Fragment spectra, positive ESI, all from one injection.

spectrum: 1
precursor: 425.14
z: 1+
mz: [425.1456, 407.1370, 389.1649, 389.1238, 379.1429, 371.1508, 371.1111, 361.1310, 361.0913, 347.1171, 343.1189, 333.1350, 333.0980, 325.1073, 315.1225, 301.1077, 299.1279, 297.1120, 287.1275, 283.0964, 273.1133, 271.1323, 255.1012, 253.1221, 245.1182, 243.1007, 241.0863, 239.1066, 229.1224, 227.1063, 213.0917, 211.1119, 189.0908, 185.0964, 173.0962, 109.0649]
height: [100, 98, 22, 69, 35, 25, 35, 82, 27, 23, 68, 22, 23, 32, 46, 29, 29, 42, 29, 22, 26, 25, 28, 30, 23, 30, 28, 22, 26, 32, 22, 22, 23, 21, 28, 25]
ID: Reads as calcium adduct ion (CaC15H31NO8S+). Estimated probability 0.70. Retention 211 s.

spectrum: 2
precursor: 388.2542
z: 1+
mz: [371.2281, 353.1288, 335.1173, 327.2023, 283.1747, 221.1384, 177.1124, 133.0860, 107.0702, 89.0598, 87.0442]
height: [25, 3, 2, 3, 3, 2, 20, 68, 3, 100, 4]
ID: Low-mass fragments fit 89.0598 C4H9O2+. Possible markers: 89.0598 (polyethylene glycol unit). Retention 211 s.

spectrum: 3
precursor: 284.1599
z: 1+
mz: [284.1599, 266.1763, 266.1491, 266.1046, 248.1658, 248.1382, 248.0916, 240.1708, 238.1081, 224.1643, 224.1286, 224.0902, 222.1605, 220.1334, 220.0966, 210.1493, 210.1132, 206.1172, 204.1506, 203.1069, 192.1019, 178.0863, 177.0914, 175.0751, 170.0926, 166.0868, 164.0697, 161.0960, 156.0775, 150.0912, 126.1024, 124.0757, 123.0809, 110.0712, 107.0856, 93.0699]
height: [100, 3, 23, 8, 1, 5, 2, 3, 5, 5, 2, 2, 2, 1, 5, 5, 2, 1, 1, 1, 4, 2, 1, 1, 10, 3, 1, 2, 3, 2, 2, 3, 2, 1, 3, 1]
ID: Low-mass fragments fit 126.1024 C6H12N3+, 123.0809 C8H11O+, 110.0712 C5H8N3+, 107.0856 C8H11+, 93.0699 C7H9+. Retention 212 s.

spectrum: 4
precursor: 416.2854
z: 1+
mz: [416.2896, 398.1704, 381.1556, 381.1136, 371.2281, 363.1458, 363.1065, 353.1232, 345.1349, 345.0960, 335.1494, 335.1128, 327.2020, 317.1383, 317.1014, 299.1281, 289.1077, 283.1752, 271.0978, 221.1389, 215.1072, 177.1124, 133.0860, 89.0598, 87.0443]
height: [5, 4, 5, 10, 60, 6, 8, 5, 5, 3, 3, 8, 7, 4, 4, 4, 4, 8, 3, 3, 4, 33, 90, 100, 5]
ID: Low-mass fragments fit 89.0598 C4H9O2+. Possible markers: 89.0598 (polyethylene glycol unit). Retention 212 s.

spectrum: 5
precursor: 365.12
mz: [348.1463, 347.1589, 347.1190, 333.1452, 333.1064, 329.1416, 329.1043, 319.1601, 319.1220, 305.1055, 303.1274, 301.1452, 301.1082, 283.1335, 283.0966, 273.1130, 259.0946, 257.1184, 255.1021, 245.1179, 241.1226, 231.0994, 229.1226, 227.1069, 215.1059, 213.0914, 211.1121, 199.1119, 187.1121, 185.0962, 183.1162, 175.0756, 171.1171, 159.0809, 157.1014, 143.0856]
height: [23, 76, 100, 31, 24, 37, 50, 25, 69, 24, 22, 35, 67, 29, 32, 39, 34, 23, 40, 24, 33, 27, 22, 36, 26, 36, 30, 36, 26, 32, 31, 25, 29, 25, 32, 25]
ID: Reads as calcium adduct ion (CaC16H25N2O3S+). Estimated probability 0.71. Retention 212 s.

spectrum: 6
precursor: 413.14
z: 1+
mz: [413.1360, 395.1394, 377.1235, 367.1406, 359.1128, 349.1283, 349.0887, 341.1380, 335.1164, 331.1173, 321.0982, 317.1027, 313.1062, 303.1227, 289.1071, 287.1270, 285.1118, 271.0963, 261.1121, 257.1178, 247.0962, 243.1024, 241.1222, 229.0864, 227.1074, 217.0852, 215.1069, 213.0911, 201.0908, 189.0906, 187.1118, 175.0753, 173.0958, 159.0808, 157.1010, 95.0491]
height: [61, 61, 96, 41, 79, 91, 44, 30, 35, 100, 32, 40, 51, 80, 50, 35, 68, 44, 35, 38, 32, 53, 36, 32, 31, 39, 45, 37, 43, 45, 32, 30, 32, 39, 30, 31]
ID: Reads as calcium adduct ion (CaC14H31NO8S+). Estimated probability 0.86. Retention 213 s.

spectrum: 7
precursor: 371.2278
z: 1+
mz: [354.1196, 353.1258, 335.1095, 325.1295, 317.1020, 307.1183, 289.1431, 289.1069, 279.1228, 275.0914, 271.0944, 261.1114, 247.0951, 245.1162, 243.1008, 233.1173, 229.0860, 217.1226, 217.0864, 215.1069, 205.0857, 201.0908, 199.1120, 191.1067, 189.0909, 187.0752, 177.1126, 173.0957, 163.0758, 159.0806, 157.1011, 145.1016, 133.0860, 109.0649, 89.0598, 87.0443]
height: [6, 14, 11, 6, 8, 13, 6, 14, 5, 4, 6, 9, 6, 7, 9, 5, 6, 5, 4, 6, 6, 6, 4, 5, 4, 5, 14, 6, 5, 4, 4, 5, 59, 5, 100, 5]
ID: Low-mass fragments fit 89.0598 C4H9O2+, 87.0443 C4H7O2+. Possible markers: 89.0598 (polyethylene glycol unit). Retention 214 s.

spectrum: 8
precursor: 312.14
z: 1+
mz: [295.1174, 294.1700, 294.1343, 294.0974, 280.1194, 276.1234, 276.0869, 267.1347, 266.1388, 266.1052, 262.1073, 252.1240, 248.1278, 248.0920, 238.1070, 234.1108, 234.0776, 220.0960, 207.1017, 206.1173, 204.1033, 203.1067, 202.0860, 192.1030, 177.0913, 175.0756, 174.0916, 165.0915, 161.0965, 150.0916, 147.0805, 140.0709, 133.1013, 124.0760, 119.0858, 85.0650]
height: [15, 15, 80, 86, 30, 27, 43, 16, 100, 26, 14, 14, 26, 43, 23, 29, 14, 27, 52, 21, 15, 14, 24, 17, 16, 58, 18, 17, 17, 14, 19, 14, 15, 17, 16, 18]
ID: Low-mass fragments fit 133.1013 C10H13+, 124.0760 C7H10NO+, 119.0858 C9H11+. Retention 214 s.

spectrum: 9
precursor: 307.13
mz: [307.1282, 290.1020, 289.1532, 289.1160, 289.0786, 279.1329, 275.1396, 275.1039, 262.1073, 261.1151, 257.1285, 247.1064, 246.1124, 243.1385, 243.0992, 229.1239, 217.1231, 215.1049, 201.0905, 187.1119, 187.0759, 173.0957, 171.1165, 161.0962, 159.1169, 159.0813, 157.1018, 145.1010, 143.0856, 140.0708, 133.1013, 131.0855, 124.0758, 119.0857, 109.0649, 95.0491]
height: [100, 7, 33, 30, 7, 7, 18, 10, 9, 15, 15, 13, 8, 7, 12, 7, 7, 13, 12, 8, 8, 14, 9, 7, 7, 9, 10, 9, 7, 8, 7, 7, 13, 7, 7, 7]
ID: Low-mass fragments fit 171.1165 C13H15+, 159.1169 C12H15+, 145.1010 C11H13+, 143.0856 C11H11+, 133.1013 C10H13+, 131.0855 C10H11+, 119.0857 C9H11+. Retention 217 s.

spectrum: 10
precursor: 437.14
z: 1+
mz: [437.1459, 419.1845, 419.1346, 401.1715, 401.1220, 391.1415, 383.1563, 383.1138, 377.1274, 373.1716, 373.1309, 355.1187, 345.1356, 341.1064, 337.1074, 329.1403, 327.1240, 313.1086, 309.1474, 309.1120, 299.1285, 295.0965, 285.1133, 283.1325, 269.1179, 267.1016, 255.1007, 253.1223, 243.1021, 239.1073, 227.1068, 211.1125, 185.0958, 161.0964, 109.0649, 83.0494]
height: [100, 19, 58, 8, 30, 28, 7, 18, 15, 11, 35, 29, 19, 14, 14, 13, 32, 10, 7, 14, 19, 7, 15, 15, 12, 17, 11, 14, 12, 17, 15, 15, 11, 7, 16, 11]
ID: Likely metal adduct ion. Estimated probability 0.80. Retention 217 s.

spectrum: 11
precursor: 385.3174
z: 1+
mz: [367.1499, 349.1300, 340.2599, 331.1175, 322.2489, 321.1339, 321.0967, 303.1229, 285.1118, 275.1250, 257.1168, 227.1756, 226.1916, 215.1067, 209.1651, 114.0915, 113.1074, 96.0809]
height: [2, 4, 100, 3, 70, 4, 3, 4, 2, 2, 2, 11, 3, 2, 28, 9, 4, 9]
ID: Low-mass fragments fit 96.0809 C6H10N+. Retention 219 s.

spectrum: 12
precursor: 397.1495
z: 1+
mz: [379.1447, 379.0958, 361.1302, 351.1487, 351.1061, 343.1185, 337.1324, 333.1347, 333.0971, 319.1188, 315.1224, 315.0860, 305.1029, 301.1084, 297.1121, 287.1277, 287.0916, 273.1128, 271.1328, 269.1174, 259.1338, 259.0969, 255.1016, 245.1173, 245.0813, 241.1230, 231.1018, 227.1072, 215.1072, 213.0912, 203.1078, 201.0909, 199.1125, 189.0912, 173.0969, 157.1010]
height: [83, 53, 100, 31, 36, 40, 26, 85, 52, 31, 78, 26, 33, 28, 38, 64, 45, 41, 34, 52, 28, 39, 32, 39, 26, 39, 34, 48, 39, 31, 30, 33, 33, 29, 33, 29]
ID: Not annotated. Retention 219 s.

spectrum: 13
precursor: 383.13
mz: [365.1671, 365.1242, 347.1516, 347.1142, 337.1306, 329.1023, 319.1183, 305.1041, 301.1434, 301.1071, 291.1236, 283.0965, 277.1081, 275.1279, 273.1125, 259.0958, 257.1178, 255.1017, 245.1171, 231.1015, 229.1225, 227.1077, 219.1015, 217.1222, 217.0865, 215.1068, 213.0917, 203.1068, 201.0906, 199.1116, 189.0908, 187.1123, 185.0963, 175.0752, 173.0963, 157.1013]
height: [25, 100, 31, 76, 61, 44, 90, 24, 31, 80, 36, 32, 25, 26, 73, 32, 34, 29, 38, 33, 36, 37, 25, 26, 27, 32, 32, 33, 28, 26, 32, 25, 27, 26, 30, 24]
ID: Reads as calcium adduct ion (CaC18H28O4Cl+). Estimated probability 0.62. Retention 219 s.

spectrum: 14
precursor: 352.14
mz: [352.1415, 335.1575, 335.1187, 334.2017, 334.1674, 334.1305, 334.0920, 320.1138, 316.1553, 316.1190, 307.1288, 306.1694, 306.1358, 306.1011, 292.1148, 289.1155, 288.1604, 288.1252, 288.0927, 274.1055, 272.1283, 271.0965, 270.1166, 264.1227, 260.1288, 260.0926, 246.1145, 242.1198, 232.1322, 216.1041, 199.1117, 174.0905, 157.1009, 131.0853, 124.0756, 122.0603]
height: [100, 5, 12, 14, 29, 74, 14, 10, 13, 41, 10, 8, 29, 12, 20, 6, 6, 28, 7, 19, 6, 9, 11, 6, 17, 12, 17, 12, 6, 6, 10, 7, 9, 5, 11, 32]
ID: Likely metal adduct ion. Estimated probability 0.65. Retention 221 s.

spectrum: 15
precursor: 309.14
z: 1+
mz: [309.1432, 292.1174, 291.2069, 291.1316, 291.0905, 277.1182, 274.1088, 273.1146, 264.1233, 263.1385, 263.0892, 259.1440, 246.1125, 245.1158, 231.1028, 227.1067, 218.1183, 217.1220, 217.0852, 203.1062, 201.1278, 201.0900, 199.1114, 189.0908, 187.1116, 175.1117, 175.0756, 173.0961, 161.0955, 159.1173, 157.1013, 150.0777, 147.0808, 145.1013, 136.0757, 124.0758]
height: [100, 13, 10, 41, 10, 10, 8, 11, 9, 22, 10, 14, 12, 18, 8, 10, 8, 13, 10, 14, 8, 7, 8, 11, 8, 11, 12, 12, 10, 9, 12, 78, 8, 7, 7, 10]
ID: Low-mass fragments fit 145.1013 C11H13+. Retention 221 s.

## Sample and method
Source given for the study: environmental samples
MS platform: Q Exactive
Material: seawater dissolved organic matter
Latitude and longitude as deposited: 34.85 N, 121.52 W
Extract: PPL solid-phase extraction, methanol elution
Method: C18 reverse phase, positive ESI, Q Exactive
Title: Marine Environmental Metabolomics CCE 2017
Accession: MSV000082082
